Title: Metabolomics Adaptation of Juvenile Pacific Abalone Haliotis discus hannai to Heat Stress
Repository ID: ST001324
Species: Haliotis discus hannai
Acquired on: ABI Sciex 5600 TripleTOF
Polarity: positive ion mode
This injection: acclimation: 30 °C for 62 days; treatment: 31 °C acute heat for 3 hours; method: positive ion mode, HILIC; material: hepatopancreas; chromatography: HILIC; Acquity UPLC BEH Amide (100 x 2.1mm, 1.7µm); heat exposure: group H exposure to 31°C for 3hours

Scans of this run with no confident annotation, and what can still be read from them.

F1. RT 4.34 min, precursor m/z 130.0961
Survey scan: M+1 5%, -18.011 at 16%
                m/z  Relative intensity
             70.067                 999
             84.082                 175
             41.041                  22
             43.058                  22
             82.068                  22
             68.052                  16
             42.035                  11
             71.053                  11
Likely formula C5H11N3O ([M+H]+, ion C5H12N3O+). (p = 0.85).
Possible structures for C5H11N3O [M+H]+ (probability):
- 4-guanidinobutanal, N=C(N)NCCCC=O 15%
- 2-hydroxypyrrolidine-1-carboximidamide, N=C(N)N1CCCC1O 15%
- something else 70%
Assigned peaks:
- 70.067 C4H8N+ loss of CH4N2O

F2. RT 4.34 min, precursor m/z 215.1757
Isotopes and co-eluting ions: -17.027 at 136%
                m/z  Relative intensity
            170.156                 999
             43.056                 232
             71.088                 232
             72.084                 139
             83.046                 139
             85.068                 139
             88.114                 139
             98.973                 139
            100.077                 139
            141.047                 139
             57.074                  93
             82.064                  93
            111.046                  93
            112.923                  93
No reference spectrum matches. Tentative formulas, best first: C11H23N2O2+ 0.51. Top candidate: [M+H]+ of C11H22N2O2. Assuming C11H23N2O2+: fragment formulas: 170.156 C10H20NO+, 111.046 C6H7O2+, 100.077 C5H10NO+, 88.114 C5H14N+, 82.064 C5H8N+, 71.088 C5H11+. Precursor loses CH3NO to 170.156.

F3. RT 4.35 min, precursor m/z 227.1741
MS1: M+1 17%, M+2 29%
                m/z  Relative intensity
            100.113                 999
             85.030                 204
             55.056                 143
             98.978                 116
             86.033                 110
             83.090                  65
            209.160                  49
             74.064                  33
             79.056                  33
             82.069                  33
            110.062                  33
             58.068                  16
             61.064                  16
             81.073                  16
Tentative composition C12H23N2O2+. The call may need more than this one scan. (p = 0.71).
Assigned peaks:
- 55.056 C4H7+ loss of C8H16N2O2
- 85.030 C4H5O2+ loss of C8H18N2
- 100.113 C6H14N+ loss of C6H9NO2

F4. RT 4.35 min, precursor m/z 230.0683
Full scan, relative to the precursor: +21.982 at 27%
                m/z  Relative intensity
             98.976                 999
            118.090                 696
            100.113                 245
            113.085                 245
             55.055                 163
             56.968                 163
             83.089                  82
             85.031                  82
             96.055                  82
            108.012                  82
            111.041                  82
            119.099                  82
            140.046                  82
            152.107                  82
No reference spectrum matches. Formula: undetermined. Low-mass fragments fit 55.055 C4H7+.

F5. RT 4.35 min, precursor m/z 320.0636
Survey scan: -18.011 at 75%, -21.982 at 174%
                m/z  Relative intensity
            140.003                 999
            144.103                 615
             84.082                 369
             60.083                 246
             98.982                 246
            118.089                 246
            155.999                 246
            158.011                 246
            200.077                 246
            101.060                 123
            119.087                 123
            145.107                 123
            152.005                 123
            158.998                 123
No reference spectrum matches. Formula: undetermined. Precursor loses C6H10O5 to 158.011, C6H12O6 to 140.003. Low-mass fragments fit 119.087 C9H11+, 84.082 C5H10N+.

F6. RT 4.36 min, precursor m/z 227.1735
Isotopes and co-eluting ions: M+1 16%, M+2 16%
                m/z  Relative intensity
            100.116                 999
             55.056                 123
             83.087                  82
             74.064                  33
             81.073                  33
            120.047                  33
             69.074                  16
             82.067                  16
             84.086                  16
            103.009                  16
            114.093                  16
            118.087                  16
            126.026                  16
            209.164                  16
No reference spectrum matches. Formula: undetermined.

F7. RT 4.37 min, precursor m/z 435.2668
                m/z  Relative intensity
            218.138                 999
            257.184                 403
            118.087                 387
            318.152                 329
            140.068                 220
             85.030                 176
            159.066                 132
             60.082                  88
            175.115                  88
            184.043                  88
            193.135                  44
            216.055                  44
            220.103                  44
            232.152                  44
Possibly a dimer of the ion at 218.138. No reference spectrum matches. Formula: undetermined. Low-mass fragments fit 118.087 C5H12NO2+, 85.030 C4H5O2+, 60.082 C3H10N+.

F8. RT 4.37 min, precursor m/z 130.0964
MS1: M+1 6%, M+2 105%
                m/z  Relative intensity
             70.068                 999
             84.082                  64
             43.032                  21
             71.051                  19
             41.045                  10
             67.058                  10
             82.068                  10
Likely formula C5H11N3O ([M+H]+, ion C5H12N3O+). Much of the strong signal is not assigned to this ion.

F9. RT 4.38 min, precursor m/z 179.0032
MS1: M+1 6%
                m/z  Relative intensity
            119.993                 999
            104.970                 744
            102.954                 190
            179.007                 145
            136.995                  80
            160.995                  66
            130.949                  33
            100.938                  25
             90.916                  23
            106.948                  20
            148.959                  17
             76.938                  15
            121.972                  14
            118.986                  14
Likely inorganic or metal-containing ion. (p = 0.80)

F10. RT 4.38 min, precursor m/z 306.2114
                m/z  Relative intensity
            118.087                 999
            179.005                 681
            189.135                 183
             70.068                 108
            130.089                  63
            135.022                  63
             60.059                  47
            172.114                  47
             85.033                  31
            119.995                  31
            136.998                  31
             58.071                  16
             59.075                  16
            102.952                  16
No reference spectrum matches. Formula: undetermined. Low-mass fragments fit 130.089 C6H12NO2+, 118.087 C5H12NO2+.

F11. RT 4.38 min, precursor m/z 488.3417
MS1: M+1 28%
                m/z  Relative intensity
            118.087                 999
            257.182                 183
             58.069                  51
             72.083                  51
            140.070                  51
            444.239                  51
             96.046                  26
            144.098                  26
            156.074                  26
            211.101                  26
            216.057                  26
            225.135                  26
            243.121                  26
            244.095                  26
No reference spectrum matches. Formula: undetermined. Low-mass fragments fit 118.087 C5H12NO2+, 72.083 C4H10N+.

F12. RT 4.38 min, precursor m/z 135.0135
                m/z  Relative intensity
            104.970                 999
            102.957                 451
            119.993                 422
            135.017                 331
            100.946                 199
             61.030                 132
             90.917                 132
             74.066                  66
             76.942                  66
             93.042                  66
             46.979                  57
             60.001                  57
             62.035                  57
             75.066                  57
Likely inorganic or metal-containing ion. (p = 0.80)

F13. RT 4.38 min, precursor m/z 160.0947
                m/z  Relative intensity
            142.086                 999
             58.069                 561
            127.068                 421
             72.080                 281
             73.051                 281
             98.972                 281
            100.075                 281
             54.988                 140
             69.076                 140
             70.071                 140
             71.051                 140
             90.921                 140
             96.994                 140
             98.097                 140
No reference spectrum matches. Formula: undetermined. Precursor loses H2O to 142.086, C2H4O2 to 100.075. Low-mass fragments fit 72.080 C4H10N+.

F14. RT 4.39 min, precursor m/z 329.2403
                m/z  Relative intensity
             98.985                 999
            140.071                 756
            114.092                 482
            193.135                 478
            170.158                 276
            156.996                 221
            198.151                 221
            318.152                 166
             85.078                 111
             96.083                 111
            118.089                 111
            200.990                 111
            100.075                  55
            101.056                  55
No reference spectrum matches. Formula: undetermined. Low-mass fragments fit 96.083 C6H10N+, 85.078 C4H9N2+.

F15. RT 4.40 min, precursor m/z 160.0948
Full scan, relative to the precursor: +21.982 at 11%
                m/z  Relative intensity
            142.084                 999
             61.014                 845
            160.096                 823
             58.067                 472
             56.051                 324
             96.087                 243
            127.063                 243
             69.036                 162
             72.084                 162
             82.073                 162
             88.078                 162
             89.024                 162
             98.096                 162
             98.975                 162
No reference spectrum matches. Formula: undetermined. Low-mass fragments fit 98.096 C6H12N+.

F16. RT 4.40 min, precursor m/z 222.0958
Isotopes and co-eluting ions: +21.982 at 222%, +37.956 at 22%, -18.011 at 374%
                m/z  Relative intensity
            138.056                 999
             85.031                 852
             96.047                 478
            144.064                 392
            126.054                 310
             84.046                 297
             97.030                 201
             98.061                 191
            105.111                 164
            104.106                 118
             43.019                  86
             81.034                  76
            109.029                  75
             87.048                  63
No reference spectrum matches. Formula: undetermined. Low-mass fragments fit 84.046 C4H6NO+, 43.019 C2H3O+.

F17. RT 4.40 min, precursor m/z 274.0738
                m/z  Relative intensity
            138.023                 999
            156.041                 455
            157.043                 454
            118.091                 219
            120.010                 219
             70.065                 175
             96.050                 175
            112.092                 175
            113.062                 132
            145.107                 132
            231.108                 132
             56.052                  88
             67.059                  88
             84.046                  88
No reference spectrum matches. Formula: undetermined. Low-mass fragments fit 84.046 C4H6NO+, 70.065 C4H8N+. The spectrum may be mixed.

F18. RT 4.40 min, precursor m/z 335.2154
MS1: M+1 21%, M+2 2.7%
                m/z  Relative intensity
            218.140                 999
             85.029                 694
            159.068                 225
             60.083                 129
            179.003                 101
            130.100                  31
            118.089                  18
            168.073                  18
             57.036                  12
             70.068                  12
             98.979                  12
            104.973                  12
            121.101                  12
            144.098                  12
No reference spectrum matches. Tentative formulas, best first: C15H31N2O6+ 0.67. Top candidate: [M+H]+ of C15H30N2O6. Assuming C15H31N2O6+: main product ions: 218.140 C10H20NO4+, 159.068 C7H11O4+, 85.029 C4H5O2+.

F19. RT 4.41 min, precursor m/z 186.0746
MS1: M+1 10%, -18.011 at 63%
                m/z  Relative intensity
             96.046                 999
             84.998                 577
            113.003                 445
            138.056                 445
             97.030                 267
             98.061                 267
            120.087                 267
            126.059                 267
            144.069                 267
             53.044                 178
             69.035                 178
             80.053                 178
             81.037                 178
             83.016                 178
Ion formula C8H12NO4+; adduct and structure open. A better scan would help confirm this. Much of the strong signal is not assigned to this ion.

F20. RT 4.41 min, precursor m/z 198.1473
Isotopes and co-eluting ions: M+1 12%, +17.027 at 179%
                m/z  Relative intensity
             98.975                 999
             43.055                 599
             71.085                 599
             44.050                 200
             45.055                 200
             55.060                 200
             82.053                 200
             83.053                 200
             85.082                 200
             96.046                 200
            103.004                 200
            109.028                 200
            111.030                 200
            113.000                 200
Tentative composition C11H20NO2+. The call may need more than this one scan. Much of the strong signal is not assigned to this ion.

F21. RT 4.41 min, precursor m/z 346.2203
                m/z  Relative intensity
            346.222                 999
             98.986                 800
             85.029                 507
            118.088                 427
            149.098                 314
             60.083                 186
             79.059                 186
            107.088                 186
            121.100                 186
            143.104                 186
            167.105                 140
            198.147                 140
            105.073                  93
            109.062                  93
Tentative composition C17H32NO6+. The call may need more than this one scan.

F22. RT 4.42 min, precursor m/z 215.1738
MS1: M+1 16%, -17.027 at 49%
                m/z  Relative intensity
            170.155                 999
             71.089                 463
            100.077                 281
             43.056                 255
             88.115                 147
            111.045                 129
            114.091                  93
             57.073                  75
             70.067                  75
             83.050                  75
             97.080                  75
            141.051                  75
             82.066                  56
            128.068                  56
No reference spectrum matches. Formula: undetermined. Precursor loses CH3NO to 170.155.

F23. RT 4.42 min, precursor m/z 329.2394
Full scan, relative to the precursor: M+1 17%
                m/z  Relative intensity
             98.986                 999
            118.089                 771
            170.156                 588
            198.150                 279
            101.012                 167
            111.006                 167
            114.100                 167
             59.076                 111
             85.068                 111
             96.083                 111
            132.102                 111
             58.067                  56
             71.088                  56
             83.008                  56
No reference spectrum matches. Formula: undetermined. Low-mass fragments fit 96.083 C6H10N+, 58.067 C3H8N+.

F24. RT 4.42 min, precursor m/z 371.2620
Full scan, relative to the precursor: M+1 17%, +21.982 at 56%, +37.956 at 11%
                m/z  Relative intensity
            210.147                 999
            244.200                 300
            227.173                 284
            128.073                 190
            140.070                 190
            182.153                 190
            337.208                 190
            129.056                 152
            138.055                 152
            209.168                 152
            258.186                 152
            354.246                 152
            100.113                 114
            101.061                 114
Tentatively N'-[6-[(6-amino-6-oxohexanoyl)amino]hexyl]hexanediamide, NC(=O)CCCCC(=O)NCCCCCCNC(=O)CCCCC(N)=O or a related isomer (C18H34N4O4, [M+H]+). (p = 0.52).
Possible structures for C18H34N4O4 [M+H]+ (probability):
- N'-[6-[(6-amino-6-oxohexanoyl)amino]hexyl]hexanediamide, NC(=O)CCCCC(=O)NCCCCCCNC(=O)CCCCC(N)=O 41%
- something else 59%
Assigned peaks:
- 100.113 C6H14N+
- 101.061 C5H9O2+
- 128.073 C6H10NO2+
- 129.056 C6H9O3+
- 209.168 C12H21N2O+ loss of C6H14N2O3
- 210.147 C7H20N3O4+ loss of C11H15N

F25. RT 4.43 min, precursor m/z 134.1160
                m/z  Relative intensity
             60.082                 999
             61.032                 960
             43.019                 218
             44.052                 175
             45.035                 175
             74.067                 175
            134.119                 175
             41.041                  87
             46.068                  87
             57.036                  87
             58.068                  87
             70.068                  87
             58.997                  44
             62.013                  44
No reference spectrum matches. Formula: undetermined. Low-mass fragments fit 60.082 C3H10N+.

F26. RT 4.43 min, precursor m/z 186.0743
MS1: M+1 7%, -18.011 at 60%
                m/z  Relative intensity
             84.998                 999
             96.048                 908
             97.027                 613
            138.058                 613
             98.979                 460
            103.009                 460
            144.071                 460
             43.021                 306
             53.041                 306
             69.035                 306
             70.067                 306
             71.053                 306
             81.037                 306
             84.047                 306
Ion formula C8H12NO4+; adduct and structure open. Much of the strong signal is not assigned to this ion.

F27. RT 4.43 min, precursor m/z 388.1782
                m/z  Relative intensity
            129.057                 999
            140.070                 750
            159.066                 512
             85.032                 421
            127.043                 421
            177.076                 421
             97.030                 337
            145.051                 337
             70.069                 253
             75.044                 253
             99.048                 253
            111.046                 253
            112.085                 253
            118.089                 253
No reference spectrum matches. Formula: undetermined. Low-mass fragments fit 111.046 C6H7O2+, 75.044 C3H7O2+.

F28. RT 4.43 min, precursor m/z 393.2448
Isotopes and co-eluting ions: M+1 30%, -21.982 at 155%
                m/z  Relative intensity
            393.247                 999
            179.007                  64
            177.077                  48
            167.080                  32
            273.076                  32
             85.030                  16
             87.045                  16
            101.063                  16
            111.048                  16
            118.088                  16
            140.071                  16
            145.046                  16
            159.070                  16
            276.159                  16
[M+Na]+ of C18H34N4O4, probably N'-[6-[(6-amino-6-oxohexanoyl)amino]hexyl]hexanediamide, NC(=O)CCCCC(=O)NCCCCCCNC(=O)CCCCC(N)=O. This ion alone may not settle the call. (p = 0.71).
Assigned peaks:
- 85.030 C4H5O2+
- 87.045 C4H7O2+
- 118.088 C5H12NO2+
- 140.071 C7H10NO2+
- 179.007 C5H4N2NaO4+
- 393.247 C18H34N4NaO4+ precursor

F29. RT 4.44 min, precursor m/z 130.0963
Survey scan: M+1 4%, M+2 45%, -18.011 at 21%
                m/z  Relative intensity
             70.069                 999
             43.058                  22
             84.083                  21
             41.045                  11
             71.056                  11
Likely formula C5H11N3O ([M+H]+, ion C5H12N3O+). Much of the strong signal is not assigned to this ion.
